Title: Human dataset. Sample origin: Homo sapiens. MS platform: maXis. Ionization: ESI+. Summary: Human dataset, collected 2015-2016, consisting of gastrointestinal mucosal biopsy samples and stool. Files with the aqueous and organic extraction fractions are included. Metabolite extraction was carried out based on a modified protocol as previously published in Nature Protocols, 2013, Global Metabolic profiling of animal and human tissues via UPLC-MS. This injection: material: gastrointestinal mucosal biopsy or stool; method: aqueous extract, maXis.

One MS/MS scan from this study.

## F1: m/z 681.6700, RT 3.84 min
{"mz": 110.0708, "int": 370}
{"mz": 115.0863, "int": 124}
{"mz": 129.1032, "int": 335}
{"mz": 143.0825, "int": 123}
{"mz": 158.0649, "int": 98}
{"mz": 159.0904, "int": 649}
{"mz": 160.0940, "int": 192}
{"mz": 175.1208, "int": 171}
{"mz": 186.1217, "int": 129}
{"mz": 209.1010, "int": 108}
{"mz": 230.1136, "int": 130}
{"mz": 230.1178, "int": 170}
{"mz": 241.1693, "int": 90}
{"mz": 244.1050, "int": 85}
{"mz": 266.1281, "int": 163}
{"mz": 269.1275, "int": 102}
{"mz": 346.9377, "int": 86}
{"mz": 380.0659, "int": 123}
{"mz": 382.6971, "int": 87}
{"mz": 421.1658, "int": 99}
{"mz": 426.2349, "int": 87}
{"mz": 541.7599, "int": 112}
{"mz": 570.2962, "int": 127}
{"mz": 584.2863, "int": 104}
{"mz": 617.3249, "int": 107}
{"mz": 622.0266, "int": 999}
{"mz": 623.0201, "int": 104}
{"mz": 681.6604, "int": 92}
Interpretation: Fragments with one fitting formula: 129.1032 C6H13N2O+, 115.0863 C5H11N2O+. No formula scored well. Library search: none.
